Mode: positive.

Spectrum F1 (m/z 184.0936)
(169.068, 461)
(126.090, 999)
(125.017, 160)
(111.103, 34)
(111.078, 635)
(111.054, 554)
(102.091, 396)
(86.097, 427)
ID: Ion C7H15NNaO3+, likely [M+Na]+ of C7H15NO3; structure open. This ion alone may not settle the call. (p = 0.76).
Annotated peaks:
- 111.078 = C5H12NaO+ (loss of C2H3NO2)
- 102.091 = C5H12NO+ (loss of C2H3NaO2)
- 86.097 = C5H12N+ (loss of C2H3NaO3)

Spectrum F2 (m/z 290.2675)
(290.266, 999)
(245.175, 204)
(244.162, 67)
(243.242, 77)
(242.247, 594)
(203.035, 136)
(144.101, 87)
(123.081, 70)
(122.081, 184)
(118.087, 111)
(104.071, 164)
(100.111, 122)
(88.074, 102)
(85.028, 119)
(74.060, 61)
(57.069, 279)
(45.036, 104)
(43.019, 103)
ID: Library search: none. No formula scored well. Fragments with one fitting formula: 122.081 C4H12NO3+, 118.087 C5H12NO2+, 104.071 C4H10NO2+, 100.111 C6H14N+, 88.074 C4H10NO+, 85.028 C4H5O2+, 74.060 C3H8NO+, 57.069 C4H9+, 43.019 C2H3O+.

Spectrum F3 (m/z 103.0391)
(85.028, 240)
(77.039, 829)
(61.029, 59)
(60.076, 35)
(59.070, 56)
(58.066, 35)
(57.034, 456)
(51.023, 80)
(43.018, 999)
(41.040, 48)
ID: [M+H]+ of C4H6O3; best candidate, uncertain: Acetoacetic acid, CC(=O)CC(=O)O. (p = 0.64).
Candidates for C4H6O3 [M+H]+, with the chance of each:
- 0.64 Acetoacetic acid, CC(=O)CC(=O)O
- 0.36 other
Annotated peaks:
- 85.028 = C4H5O2+ (loss of H2O)
- 61.029 = C2H5O2+ (loss of C2H2O)
- 57.034 = C3H5O+ (loss of CH2O2)
- 43.018 = C2H3O+ (loss of C2H4O2)
- 41.040 = C3H5+ (loss of CH2O3)

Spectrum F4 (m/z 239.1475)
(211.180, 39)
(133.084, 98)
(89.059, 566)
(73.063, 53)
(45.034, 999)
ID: [M+H]+ of C10H22O6; best candidate, uncertain: pentaethylene glycol, OCCOCCOCCOCCOCCO. Likely class: Organooxygen compounds. (p = 0.66).
Candidates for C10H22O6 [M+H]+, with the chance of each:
- 0.66 pentaethylene glycol, OCCOCCOCCOCCOCCO
- 0.34 other
Annotated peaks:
- 89.059 = C4H9O2+ (loss of C6H14O4)
- 73.063 = C4H9O+ (loss of C6H14O5)
- 45.034 = C2H5O+ (loss of C8H18O5)

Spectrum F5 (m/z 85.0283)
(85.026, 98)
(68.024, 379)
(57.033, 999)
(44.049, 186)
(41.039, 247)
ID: [M+H]+ of C4H4O2; best candidate, uncertain: 2(5H)-Furanone, O=C1C=CCO1. (p = 0.52).
Candidates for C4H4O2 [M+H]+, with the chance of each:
- 0.52 2(5H)-Furanone, O=C1C=CCO1
- 0.04 3-methylcyclopropane-1,2-dione, CC1C(=O)C1=O
- 0.04 2H-oxete-4-carbaldehyde, O=CC1=CCO1
- 0.40 other
Annotated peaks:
- 57.033 = C3H5O+ (loss of CO)
- 41.039 = C3H5+ (loss of CO2)

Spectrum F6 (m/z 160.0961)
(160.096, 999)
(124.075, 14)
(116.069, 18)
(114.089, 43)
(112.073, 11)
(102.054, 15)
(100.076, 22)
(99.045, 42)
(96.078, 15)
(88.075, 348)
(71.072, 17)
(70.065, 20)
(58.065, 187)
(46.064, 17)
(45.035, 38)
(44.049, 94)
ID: [M+H]+ of C7H13NO3; best candidate, uncertain: Betonicine, C[N+]1(C)CC(O)CC1C(=O)[O-]. (p = 0.66).
Candidates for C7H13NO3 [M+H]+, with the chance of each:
- 0.66 Betonicine, C[N+]1(C)CC(O)CC1C(=O)[O-]
- 0.34 other
Annotated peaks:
- 160.096 = C7H14NO3+ (precursor)
- 116.069 = C5H10NO2+ (loss of C2H4O)
- 102.054 = C4H8NO2+ (loss of C3H6O)
- 100.076 = C5H10NO+ (loss of C2H4O2)
- 99.045 = C5H7O2+ (loss of C2H7NO)
- 88.075 = C4H10NO+ (loss of C3H4O2)
- 70.065 = C4H8N+ (loss of C3H6O3)
- 58.065 = C3H8N+ (loss of C4H6O3)
- 46.064 = C2H8N+ (loss of C5H6O3)
- 45.035 = C2H5O+ (loss of C5H9NO2)
- 44.049 = C2H6N+ (loss of C5H8O3)

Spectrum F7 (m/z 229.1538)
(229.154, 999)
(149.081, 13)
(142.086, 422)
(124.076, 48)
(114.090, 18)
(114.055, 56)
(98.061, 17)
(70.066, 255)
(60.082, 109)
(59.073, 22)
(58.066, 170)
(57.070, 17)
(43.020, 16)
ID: [M]+ of C11H21N2O3; best candidate, uncertain: Tmap, CC(C(=O)N1CCCC1C(=O)[O-])[N+](C)(C)C. (p = 0.69).
Candidates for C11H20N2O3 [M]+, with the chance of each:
- 0.69 Tmap, CC(C(=O)N1CCCC1C(=O)[O-])[N+](C)(C)C
- 0.31 other
Annotated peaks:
- 229.154 = C11H21N2O3+ (precursor)
- 142.086 = C7H12NO2+ (loss of C4H9NO)
- 124.076 = C7H10NO+ (loss of C4H11NO2)
- 114.090 = C6H12NO+ (loss of C5H9NO2)
- 114.055 = C5H8NO2+ (loss of C6H13NO)
- 98.061 = C5H8NO+ (loss of C6H13NO2)
- 70.066 = C4H8N+ (loss of C7H13NO3)
- 60.082 = C3H10N+ (loss of C8H11NO3)
- 58.066 = C3H8N+ (loss of C8H13NO3)
- 57.070 = C4H9+ (loss of C7H12N2O3)

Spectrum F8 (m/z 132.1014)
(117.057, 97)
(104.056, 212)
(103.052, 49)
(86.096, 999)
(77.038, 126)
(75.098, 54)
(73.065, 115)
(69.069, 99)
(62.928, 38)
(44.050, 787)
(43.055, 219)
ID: Tentatively Leucine, CC(C)CC(N)C(=O)O or a related isomer (C6H13NO2, [M+H]+). (p = 0.61).
Candidates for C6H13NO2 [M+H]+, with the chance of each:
- 0.61 Leucine, CC(C)CC(N)C(=O)O
- 0.13 Isoleucine, CCC(C)C(N)C(=O)O
- 0.26 other
Annotated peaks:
- 86.096 = C5H12N+ (loss of CH2O2)
- 73.065 = C4H9O+ (loss of C2H5NO)
- 69.069 = C5H9+ (loss of CH5NO2)
- 44.050 = C2H6N+ (loss of C4H8O2)
- 43.055 = C3H7+ (loss of C3H7NO2)

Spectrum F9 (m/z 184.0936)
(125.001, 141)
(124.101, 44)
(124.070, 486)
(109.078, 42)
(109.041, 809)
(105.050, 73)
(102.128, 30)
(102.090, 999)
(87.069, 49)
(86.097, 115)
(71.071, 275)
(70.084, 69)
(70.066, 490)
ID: Ion C7H15NNaO3+, likely [M+Na]+ of C7H15NO3; structure open. This ion alone may not settle the call. (p = 0.76).
Annotated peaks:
- 102.090 = C5H12NO+ (loss of C2H3NaO2)
- 86.097 = C5H12N+ (loss of C2H3NaO3)
- 70.066 = C4H8N+ (loss of C3H7NaO3)

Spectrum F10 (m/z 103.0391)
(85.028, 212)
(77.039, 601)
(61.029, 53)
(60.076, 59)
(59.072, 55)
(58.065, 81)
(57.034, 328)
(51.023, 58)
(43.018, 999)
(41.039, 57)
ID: [M+H]+ of C4H6O3; best candidate, uncertain: Acetoacetic acid, CC(=O)CC(=O)O. (p = 0.64).
Candidates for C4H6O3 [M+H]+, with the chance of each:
- 0.64 Acetoacetic acid, CC(=O)CC(=O)O
- 0.36 other
Annotated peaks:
- 85.028 = C4H5O2+ (loss of H2O)
- 61.029 = C2H5O2+ (loss of C2H2O)
- 57.034 = C3H5O+ (loss of CH2O2)
- 43.018 = C2H3O+ (loss of C2H4O2)
- 41.039 = C3H5+ (loss of CH2O3)

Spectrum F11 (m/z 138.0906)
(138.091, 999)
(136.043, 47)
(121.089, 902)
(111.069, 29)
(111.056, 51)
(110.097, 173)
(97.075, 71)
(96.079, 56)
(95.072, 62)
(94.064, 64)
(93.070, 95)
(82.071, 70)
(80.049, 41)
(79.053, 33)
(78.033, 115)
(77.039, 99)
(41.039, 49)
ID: Ion C8H12NO+, likely [M+H]+ of C8H11NO; structure open. (p = 0.72).
Candidates, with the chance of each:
- 0.25 2,4,6-Trimethylpyridine 1-oxide, Cc1cc(C)[n+]([O-])c(C)c1 as [M+H]+
- 0.13 1-hydroxy-2,4,5-trimethylpyridin-1-ium, Cc1cc(C)[n+](O)cc1C as [M]+
- 0.09 1-hydroxy-2,3,6-trimethylpyridin-1-ium, Cc1ccc(C)[n+](O)c1C as [M]+
- 0.07 1-hydroxy-2,3,4-trimethylpyridin-1-ium, Cc1cc[n+](O)c(C)c1C as [M]+
- 0.04 2,3,5-trimethyl-1-oxidopyridin-1-ium, Cc1cc(C)c(C)[n+]([O-])c1 as [M+H]+
- 0.42 other
Annotated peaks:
- 138.091 = C8H12NO+ (precursor)
- 110.097 = C7H12N+ (loss of CO)
- 94.064 = C6H8N+ (loss of C2H4O)
- 93.070 = C7H9+ (loss of CH3NO)
- 80.049 = C5H6N+ (loss of C3H6O)
- 78.033 = C5H4N+ (loss of C3H8O)
- 77.039 = C6H5+ (loss of C2H7NO)
- 41.039 = C3H5+ (loss of C5H7NO)

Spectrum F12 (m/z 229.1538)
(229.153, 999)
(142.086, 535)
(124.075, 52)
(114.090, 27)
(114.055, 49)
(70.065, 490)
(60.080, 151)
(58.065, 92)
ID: [M]+ of C11H21N2O3, probably Tmap, CC(C(=O)N1CCCC1C(=O)[O-])[N+](C)(C)C. (p = 0.70).
Candidates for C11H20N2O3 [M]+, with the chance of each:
- 0.70 Tmap, CC(C(=O)N1CCCC1C(=O)[O-])[N+](C)(C)C
- 0.30 other
Annotated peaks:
- 229.153 = C11H21N2O3+ (precursor)
- 142.086 = C7H12NO2+ (loss of C4H9NO)
- 124.075 = C7H10NO+ (loss of C4H11NO2)
- 114.090 = C6H12NO+ (loss of C5H9NO2)
- 114.055 = C5H8NO2+ (loss of C6H13NO)
- 70.065 = C4H8N+ pyrrolinium (proline/pyrrolidine immonium)
- 60.080 = C3H10N+ protonated trimethylamine
- 58.065 = C3H8N+ (loss of C8H13NO3)

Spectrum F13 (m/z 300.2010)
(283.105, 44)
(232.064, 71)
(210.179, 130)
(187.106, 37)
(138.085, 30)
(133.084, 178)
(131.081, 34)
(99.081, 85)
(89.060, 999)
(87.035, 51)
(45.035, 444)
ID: [M+NH4]+ of C12H26O7, probably Hexaethylene glycol, OCCOCCOCCOCCOCCOCCO. (p = 0.88).
Candidates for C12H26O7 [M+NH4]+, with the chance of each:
- 0.88 Hexaethylene glycol, OCCOCCOCCOCCOCCOCCO
- 0.12 other
Annotated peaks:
- 133.084 = C6H13O3+ from *CCOCCOCCO
- 99.081 = C6H11O+
- 89.060 = C4H9O2+ from *CCOCCO
- 45.035 = C2H5O+

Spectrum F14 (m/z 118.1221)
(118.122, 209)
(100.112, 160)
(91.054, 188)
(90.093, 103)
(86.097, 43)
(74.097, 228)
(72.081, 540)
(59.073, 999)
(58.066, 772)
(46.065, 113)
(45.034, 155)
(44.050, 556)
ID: [M+H]+ of C6H15NO, probably N,N-Diethylethanolamine, CCN(CC)CCO. (p = 0.80).
Candidates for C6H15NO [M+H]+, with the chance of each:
- 0.80 N,N-Diethylethanolamine, CCN(CC)CCO
- 0.20 other
Annotated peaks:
- 118.122 = C6H16NO+ (precursor)
- 100.112 = C6H14N+ (loss of H2O)
- 90.093 = C4H12NO+ (loss of C2H4)
- 86.097 = C5H12N+ (loss of CH4O)
- 74.097 = C4H12N+ (loss of C2H4O)
- 72.081 = C4H10N+ (loss of C2H6O)
- 58.066 = C3H8N+ (loss of C3H8O)
- 46.065 = C2H8N+ (loss of C4H8O)
- 45.034 = C2H5O+ (loss of C4H11N)
- 44.050 = C2H6N+ (loss of C4H10O)

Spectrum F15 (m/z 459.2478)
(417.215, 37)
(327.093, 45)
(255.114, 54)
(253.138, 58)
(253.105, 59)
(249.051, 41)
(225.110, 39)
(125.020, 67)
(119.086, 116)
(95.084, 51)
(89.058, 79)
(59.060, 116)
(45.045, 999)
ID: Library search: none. Ranked ion formulas (unconfirmed): C25H35N2O6+ 0.20. Fragments with one fitting formula: 89.058 C4H9O2+, 59.060 C2H7N2+.

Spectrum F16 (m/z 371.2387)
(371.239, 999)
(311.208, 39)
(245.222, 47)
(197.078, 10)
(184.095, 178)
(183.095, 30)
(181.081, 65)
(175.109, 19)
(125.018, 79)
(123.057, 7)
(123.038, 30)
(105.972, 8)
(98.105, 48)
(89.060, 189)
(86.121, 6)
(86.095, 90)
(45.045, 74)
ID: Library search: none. No formula scored well. Fragments with one fitting formula: 89.060 C4H9O2+, 86.095 C5H12N+. Commonly read as 89.060 (polyethylene glycol unit), 86.095 (leucine or isoleucine immonium), though other structures fit.

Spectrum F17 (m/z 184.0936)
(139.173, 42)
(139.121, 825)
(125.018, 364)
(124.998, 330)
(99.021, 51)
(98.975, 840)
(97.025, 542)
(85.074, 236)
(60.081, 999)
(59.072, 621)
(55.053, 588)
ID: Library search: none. No formula scored well. Fragments with one fitting formula: 60.081 C3H10N+, 55.053 C4H7+.

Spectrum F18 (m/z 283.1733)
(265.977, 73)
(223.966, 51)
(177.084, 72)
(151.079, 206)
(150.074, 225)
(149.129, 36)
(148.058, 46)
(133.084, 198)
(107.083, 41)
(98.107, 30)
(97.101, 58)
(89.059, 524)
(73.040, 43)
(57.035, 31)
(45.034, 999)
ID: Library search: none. Ranked ion formulas (unconfirmed): C12H27O7+ 0.20. Fragments with one fitting formula: 97.101 C7H13+, 89.059 C4H9O2+, 45.034 C2H5O+. Commonly read as 89.059 (polyethylene glycol unit), though other structures fit.

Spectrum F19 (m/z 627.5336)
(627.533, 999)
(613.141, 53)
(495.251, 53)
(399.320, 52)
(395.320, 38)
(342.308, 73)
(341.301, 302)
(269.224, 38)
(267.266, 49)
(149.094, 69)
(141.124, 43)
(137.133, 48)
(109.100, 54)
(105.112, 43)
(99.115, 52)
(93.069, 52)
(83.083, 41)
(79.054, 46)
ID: Ion formula probably C41H71O4+. The call may need more than this one scan.

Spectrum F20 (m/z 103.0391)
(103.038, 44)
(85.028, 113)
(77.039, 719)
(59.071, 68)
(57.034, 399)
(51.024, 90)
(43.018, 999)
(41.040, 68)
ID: [M+H]+ of C4H6O3; best candidate, uncertain: Acetoacetic acid, CC(=O)CC(=O)O. (p = 0.64).
Candidates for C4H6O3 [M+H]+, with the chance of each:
- 0.64 Acetoacetic acid, CC(=O)CC(=O)O
- 0.36 other
Annotated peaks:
- 103.038 = C4H7O3+ (precursor)
- 85.028 = C4H5O2+ (loss of H2O)
- 57.034 = C3H5O+ (loss of CH2O2)
- 43.018 = C2H3O+ (loss of C2H4O2)
- 41.040 = C3H5+ (loss of CH2O3)

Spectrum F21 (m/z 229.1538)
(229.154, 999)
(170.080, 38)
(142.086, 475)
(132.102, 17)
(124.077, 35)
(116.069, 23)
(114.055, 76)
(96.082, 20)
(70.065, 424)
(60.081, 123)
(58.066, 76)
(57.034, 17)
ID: [M]+ of C11H21N2O3, probably Tmap, CC(C(=O)N1CCCC1C(=O)[O-])[N+](C)(C)C. (p = 0.70).
Candidates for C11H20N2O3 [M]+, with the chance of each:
- 0.70 Tmap, CC(C(=O)N1CCCC1C(=O)[O-])[N+](C)(C)C
- 0.30 other
Annotated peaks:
- 229.154 = C11H21N2O3+ (precursor)
- 170.080 = C8H12NO3+ (loss of C3H9N)
- 142.086 = C7H12NO2+ (loss of C4H9NO)
- 124.077 = C7H10NO+ (loss of C4H11NO2)
- 116.069 = C5H10NO2+ (loss of C6H11NO)
- 114.055 = C5H8NO2+ (loss of C6H13NO)
- 96.082 = C6H10N+ (loss of C5H11NO3)
- 70.065 = C4H8N+ pyrrolinium (proline/pyrrolidine immonium)
- 60.081 = C3H10N+ protonated trimethylamine
- 58.066 = C3H8N+ (loss of C8H13NO3)

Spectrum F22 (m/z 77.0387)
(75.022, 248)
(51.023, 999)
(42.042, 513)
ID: Ion formula C6H5+; adduct and structure open. Possibly formed in the source. (p = 0.95).
Annotated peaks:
- 51.023 = C4H3+ (loss of C2H2)

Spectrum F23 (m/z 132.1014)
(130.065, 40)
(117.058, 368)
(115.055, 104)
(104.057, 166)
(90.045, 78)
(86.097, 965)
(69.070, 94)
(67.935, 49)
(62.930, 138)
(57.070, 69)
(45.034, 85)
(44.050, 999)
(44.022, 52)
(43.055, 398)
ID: [M+H]+ of C6H13NO2; probably Leucine, CC(C)CC(N)C(=O)O or a near isomer. Likely class: Carboxylic acids and derivatives. (p = 0.77).
Candidates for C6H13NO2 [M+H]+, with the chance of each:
- 0.77 Leucine, CC(C)CC(N)C(=O)O
- 0.23 other
Annotated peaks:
- 86.097 = C5H12N+ (loss of CH2O2)
- 69.070 = C5H9+ (loss of CH5NO2)
- 57.070 = C4H9+ (loss of C2H5NO2)
- 45.034 = C2H5O+ (loss of C4H9NO)
- 44.050 = C2H6N+ (loss of C4H8O2)
- 43.055 = C3H7+ (loss of C3H7NO2)

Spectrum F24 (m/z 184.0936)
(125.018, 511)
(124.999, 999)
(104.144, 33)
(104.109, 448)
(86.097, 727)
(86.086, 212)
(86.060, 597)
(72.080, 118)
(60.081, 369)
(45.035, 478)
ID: Ion formula probably C7H15NNaO3+. The call may need more than this one scan. (p = 0.55).
Candidates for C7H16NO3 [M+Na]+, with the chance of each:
- 0.25 Carnitine, C[N+](C)(C)CC(O)CC(=O)O
- 0.75 other
Annotated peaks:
- 86.097 = C5H12N+ (loss of C2H3NaO3)
- 86.060 = C4H8NO+ (loss of C3H7NaO2)
- 72.080 = C4H10N+ (loss of C3H5NaO3)
- 60.081 = C3H10N+ (loss of C4H5NaO3)
- 45.035 = C2H5O+ (loss of C5H10NNaO2)

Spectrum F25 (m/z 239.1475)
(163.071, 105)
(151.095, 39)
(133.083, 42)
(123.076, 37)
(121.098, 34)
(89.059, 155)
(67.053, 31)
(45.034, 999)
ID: [M+H]+ of C10H22O6; best candidate, uncertain: pentaethylene glycol, OCCOCCOCCOCCOCCO. (p = 0.65).
Candidates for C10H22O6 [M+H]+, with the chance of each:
- 0.65 pentaethylene glycol, OCCOCCOCCOCCOCCO
- 0.35 other
Annotated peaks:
- 89.059 = C4H9O2+ (loss of C6H14O4)
- 45.034 = C2H5O+ (loss of C8H18O5)

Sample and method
Source: Homo sapiens
MS platform: 6545 Q-TOF LC/MS
Study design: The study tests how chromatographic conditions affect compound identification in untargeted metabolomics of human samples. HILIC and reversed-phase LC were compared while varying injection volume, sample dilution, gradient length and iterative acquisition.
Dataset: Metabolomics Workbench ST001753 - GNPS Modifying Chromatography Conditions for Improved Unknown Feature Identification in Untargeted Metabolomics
Keywords: GNPS
Repository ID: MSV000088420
